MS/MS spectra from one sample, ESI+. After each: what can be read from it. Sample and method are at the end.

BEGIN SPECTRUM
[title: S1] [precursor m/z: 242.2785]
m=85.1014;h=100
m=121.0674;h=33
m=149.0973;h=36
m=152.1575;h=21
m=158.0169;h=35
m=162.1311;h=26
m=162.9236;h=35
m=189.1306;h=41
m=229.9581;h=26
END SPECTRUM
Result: Unassigned. Retention time: 5.8 min.

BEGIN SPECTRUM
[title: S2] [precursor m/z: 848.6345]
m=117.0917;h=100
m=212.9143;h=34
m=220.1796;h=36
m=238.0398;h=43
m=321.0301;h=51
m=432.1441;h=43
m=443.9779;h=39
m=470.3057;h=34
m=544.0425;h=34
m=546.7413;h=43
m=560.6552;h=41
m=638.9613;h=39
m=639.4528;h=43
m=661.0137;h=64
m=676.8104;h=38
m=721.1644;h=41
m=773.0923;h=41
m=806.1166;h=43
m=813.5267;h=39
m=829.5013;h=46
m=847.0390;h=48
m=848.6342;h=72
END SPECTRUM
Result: Best ion formula, uncertain: C42H90NO15+. Another ion of the same compound would help confirm this. Some main peaks are unassigned, so the spectrum may be mixed. Retention time: 5.9 min.

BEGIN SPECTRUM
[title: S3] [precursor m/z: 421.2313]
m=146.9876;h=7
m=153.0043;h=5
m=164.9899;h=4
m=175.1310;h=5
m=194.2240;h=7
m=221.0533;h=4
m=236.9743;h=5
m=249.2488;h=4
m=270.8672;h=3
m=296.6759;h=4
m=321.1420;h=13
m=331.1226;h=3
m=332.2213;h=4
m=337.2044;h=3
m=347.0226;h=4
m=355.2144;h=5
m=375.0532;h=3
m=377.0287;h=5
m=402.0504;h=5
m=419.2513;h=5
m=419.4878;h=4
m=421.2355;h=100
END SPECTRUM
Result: [M+Na]+ of C18H39O7P; best candidate, uncertain: Tri(butoxyethyl)phosphate, CCCCOCCOP(=O)(OCCOCCCC)OCCOCCCC. Retention time: 5.9 min.

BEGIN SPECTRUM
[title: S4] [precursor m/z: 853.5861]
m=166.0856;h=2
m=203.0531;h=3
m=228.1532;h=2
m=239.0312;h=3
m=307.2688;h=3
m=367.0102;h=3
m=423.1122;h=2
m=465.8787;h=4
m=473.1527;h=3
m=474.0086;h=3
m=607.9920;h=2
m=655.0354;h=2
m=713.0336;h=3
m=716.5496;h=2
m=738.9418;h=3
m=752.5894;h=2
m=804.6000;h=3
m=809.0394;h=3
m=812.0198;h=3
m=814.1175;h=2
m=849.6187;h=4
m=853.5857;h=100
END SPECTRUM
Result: The ion is C42H86NaO15+. Another ion of the same compound would help confirm this. Retention time: 5.9 min.

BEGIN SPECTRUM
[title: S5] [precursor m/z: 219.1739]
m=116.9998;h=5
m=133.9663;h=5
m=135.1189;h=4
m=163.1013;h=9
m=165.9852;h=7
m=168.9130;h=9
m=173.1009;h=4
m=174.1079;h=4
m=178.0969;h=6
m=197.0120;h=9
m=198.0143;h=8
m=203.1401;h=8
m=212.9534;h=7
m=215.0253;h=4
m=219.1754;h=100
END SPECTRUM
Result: Best ion formula, uncertain: C15H23O+. A better scan would help confirm this. Retention time: 6.0 min.

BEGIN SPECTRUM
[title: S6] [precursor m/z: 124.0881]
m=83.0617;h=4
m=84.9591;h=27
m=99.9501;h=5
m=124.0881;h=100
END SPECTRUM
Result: Best ion formula, uncertain: C6H10N3+. A better scan would help confirm this. Retention time: 6.0 min.

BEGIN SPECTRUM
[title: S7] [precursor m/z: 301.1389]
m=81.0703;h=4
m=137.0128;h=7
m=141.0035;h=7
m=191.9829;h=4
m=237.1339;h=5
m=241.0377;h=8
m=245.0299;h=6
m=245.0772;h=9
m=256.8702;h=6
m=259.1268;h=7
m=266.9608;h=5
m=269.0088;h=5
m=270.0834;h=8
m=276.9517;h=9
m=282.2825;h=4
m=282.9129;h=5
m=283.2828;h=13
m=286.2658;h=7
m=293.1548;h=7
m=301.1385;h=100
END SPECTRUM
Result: Best ion formula, uncertain: C16H22NaO4+. A better scan would help confirm this. Retention time: 6.1 min.

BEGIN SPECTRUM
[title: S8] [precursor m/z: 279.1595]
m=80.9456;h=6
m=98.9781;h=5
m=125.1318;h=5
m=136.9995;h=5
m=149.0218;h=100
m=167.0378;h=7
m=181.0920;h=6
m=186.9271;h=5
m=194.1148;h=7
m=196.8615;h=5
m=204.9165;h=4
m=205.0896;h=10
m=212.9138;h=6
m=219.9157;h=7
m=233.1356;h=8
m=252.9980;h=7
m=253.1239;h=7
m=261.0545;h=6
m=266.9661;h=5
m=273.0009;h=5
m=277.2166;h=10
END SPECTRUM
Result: C16H23O4+; most likely C16H22O4 as [M+H]+. No structure assigned. Some main peaks are unassigned, so the spectrum may be mixed. Retention time: 6.1 min.

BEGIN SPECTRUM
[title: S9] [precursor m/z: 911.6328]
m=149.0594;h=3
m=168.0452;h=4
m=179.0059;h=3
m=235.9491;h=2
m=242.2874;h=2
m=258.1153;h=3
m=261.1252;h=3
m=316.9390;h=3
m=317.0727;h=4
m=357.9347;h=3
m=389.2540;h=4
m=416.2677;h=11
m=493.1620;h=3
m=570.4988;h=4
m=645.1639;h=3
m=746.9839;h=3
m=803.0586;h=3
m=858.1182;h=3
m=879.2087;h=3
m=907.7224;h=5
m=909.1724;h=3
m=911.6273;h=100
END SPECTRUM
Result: The ion is C45H92NaO16+. Another ion of the same compound would help confirm this. Retention time: 6.2 min.

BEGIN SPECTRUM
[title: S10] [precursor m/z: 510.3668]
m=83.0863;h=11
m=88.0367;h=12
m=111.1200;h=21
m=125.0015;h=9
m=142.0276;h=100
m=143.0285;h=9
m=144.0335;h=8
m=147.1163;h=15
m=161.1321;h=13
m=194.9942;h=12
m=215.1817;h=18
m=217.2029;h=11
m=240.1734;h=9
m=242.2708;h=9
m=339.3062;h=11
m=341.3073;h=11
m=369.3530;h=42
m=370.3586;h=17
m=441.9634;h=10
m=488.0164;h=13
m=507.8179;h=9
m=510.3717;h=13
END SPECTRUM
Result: [M+H]+ of C29H52NO4P; a weak lead is CC(C)CCCC(C)C1CCC2C3CC=C4CC(OP(=O)(O)OCCN)CCC4(C)C3CCC12C or something close to it. A better scan would help confirm this. Retention time: 6.2 min.
Structure candidates for C29H52NO4P [M+H]+, most likely first: CC(C)CCCC(C)C1CCC2C3CC=C4CC(OP(=O)(O)OCCN)CCC4(C)C3CCC12C, p=23% | other, p=77%
Assigned peaks: 83.0863 = C6H11+ | 147.1163 = C11H15+ | 161.1321 = C12H17+ | 339.3062 = C25H39+ | 369.3530 = C27H45+ | 510.3717 = C29H53NO4P+ precursor

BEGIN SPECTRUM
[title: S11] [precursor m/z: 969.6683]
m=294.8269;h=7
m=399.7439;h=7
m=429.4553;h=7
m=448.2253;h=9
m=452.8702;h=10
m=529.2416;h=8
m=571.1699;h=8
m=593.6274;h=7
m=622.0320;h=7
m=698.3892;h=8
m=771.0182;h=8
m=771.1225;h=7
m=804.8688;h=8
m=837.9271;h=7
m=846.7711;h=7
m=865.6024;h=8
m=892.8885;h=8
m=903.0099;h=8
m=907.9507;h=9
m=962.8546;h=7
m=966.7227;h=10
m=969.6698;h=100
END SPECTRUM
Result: The ion is C48H98NaO17+. Another ion of the same compound would help confirm this. Retention time: 6.4 min.

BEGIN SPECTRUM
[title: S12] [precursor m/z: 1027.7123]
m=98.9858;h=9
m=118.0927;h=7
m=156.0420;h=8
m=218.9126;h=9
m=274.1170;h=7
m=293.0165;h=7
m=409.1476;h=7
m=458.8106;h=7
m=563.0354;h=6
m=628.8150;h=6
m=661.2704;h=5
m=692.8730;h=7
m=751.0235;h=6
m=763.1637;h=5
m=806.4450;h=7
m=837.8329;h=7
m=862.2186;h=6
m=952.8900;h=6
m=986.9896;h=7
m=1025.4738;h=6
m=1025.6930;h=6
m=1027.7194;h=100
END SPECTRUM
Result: Best ion formula, uncertain: C51H104NaO18+. Another ion of the same compound would help confirm this. Retention time: 6.6 min.

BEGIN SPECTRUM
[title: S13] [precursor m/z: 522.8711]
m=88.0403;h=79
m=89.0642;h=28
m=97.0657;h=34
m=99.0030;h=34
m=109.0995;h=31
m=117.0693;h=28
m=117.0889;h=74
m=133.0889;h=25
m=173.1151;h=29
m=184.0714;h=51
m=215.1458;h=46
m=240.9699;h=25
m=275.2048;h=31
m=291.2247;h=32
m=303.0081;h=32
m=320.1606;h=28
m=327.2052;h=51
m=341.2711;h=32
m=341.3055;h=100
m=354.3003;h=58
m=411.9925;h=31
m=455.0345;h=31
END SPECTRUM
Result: Small ions: 97.0657 C6H9O+, 88.0403 C3H6NO2+. Retention time: 6.7 min.

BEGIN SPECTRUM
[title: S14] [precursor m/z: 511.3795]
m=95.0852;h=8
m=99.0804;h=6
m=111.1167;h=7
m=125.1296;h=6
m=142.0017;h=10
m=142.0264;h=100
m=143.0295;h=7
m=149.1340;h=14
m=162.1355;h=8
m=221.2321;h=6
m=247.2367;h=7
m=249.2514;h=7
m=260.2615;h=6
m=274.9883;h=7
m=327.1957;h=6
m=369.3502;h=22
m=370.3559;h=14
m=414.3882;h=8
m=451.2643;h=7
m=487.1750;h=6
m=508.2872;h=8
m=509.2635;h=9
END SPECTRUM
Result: Best ion formula, uncertain: C30H55O4S+. A better scan would help confirm this. Retention time: 6.7 min.
Assigned peaks: 95.0852 = C7H11+ | 99.0804 = C6H11O+ | 111.1167 = C8H15+ | 369.3502 = C27H45+

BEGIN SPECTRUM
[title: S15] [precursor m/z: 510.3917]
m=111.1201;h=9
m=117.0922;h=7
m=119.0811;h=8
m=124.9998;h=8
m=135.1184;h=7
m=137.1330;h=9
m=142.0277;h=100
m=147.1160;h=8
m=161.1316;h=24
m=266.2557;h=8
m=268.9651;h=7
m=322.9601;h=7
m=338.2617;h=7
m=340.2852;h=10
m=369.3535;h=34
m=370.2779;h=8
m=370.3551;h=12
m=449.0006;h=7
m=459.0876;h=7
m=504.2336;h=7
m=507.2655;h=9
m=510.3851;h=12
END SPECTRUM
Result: Best ion formula, uncertain: C26H57NO6P+. Retention time: 6.8 min.

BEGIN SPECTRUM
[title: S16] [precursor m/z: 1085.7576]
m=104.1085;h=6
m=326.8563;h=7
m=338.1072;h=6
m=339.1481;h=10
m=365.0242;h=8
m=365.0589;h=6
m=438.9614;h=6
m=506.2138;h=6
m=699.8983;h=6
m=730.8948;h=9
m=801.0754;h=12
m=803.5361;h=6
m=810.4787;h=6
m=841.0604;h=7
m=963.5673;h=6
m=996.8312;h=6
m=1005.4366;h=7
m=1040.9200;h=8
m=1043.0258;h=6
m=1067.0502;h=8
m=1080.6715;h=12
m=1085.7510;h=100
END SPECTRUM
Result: The ion is C54H110NaO19+. Another ion of the same compound would help confirm this. Retention time: 6.9 min.

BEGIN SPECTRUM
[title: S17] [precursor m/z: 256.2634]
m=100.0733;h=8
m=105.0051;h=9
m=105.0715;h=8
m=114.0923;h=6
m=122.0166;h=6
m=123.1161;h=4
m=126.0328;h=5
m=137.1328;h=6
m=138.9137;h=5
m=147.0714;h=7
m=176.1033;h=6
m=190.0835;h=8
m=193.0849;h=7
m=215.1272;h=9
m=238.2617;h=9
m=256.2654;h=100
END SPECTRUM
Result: Best ion formula, uncertain: C16H34NO+. A better scan would help confirm this. Retention time: 6.9 min.

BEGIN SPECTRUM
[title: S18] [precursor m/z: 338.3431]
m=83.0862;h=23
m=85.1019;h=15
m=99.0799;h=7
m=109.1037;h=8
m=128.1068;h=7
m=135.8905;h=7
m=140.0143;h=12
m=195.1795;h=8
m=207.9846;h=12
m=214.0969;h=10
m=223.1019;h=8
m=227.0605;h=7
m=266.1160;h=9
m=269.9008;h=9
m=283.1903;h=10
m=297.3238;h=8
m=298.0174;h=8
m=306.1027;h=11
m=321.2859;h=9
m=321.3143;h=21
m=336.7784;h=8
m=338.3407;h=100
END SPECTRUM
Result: Best ion formula, uncertain: C22H44NO+. Retention time: 7.0 min.

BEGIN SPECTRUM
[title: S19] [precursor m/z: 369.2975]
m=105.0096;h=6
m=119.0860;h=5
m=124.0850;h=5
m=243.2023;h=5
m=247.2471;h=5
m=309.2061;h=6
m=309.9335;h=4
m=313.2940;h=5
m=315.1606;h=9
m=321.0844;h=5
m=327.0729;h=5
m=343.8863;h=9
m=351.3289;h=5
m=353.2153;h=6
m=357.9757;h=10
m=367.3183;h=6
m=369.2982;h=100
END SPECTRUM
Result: Best ion formula, uncertain: C22H41O4+. A better scan would help confirm this. Retention time: 7.2 min.

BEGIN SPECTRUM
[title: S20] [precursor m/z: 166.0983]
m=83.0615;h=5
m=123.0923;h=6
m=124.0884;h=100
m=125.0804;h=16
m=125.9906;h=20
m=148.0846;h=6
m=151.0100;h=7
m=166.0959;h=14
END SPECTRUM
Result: C8H12N3O+; most likely C8H11N3O as [M+H]+. No structure assigned. Retention time: 7.3 min.

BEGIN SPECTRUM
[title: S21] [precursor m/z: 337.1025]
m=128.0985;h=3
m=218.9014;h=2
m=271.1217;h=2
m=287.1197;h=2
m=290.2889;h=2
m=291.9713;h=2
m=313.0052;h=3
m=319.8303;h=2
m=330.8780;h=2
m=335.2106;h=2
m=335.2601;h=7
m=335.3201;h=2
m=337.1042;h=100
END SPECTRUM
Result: Best ion formula, uncertain: C18H18NaO5+. Another ion of the same compound would help confirm this. Retention time: 7.3 min.

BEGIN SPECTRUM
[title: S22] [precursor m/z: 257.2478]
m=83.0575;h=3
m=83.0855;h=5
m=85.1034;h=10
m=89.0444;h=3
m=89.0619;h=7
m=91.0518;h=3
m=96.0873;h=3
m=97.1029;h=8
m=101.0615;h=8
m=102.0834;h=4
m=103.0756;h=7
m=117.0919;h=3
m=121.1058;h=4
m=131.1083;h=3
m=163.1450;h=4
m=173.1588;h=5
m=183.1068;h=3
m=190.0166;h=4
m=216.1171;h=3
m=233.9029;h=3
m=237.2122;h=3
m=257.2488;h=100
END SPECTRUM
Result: The ion is C16H33O2+. Retention time: 7.5 min.

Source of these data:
Mass spectrometer: impact
This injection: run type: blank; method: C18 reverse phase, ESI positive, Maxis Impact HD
Data set: Malawi Legume Study
MassIVE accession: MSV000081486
